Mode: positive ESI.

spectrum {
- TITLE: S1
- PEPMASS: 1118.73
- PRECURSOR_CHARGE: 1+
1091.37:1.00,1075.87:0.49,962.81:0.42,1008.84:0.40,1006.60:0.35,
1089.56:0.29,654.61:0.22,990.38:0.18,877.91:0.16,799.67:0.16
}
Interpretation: Tentative composition C60H96N9O11+. This ion alone may not settle the call. It comes off at 2809 s. CE 35.

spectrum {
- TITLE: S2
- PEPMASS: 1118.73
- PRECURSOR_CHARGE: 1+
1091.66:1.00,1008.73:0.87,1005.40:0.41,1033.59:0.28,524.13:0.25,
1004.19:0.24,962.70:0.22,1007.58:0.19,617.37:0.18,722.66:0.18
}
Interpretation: Tentative composition C60H96N9O11+. This ion alone may not settle the call. It comes off at 2811 s. CE 35.

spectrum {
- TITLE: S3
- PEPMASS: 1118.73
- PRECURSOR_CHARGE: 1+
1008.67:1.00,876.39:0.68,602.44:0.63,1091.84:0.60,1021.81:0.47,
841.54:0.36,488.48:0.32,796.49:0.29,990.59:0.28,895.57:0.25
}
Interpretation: Ion formula C60H96N9O11+; adduct and structure open. This ion alone may not settle the call. It comes off at 2813 s. CE 35.

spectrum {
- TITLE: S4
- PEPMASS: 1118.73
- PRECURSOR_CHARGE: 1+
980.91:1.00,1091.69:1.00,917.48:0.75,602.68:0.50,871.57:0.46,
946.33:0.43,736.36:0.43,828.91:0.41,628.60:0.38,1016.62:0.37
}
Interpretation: Tentative composition C60H96N9O11+. This ion alone may not settle the call. It comes off at 2815 s. CE 35.

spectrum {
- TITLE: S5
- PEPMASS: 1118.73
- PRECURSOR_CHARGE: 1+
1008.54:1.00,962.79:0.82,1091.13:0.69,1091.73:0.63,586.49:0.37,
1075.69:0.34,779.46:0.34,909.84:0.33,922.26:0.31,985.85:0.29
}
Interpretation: Tentative composition C60H96N9O11+. This ion alone may not settle the call. It comes off at 2817 s. CE 35.

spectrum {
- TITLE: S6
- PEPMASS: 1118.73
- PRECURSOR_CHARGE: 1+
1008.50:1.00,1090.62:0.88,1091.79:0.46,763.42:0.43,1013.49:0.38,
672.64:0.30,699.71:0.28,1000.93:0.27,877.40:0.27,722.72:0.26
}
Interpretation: Tentative composition C60H96N9O11+. This ion alone may not settle the call. It comes off at 2819 s. CE 35.

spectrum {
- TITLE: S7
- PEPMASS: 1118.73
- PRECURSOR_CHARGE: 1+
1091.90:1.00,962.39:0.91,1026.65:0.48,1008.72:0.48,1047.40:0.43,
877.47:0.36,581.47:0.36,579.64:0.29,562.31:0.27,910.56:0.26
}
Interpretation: Tentative composition C60H96N9O11+. This ion alone may not settle the call. It comes off at 2820 s. CE 35.

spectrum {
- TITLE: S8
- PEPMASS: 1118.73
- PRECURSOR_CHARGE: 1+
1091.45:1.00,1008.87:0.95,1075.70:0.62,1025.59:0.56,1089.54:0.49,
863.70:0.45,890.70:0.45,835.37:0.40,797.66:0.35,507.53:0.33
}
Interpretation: Tentative composition C60H96N9O11+. This ion alone may not settle the call. It comes off at 2822 s. CE 35.

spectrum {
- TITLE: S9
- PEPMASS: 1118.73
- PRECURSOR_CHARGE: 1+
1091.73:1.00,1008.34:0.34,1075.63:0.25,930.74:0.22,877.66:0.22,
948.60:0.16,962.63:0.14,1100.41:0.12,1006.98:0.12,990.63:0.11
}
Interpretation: Tentative composition C60H96N9O11+. This ion alone may not settle the call. It comes off at 2824 s. CE 35.

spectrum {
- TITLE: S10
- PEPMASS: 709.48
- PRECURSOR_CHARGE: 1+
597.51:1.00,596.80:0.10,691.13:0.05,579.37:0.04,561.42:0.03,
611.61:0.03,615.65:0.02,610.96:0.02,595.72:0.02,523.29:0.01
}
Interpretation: Tentative composition C40H70O8P+. This scan alone may not settle the call. It comes off at 2826 s. CE 35.

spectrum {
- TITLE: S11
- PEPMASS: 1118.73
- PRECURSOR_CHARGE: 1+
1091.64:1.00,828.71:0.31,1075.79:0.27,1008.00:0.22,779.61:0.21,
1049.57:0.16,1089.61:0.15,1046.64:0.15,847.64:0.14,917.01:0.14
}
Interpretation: Ion formula C60H96N9O11+; adduct and structure open. This ion alone may not settle the call. It comes off at 2826 s. CE 35.

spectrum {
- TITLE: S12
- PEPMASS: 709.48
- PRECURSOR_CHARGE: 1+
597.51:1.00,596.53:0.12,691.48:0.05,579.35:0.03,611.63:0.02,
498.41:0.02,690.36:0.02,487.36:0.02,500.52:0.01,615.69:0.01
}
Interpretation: Tentative composition C40H70O8P+. This scan alone may not settle the call. It comes off at 2828 s. CE 35.

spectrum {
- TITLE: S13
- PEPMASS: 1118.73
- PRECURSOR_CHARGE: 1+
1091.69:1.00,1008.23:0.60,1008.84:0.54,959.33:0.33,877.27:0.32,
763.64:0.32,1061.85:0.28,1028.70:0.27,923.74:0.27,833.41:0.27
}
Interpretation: Tentative composition C60H96N9O11+. This ion alone may not settle the call. It comes off at 2828 s. CE 35.

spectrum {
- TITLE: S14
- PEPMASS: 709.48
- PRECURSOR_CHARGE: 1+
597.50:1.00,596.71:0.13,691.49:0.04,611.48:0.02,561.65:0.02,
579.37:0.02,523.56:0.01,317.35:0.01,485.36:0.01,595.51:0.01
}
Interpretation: Tentative composition C40H70O8P+. This scan alone may not settle the call. It comes off at 2832 s. CE 35.

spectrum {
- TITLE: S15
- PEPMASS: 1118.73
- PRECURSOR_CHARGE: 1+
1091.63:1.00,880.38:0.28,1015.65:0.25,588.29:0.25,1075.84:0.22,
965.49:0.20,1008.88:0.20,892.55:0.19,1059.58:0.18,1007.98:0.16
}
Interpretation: Tentative composition C60H96N9O11+. This ion alone may not settle the call. It comes off at 2832 s. CE 35.

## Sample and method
Organism listed for the study: Brassica oleracea var. capitata
Mass spectrometer: LTQ-FT (Thermo Fisher Scientific)
Sample metadata: cultivar: Kinkei201gou; tissue: leaf; organism: Brassica oleracea var. capitata
Project: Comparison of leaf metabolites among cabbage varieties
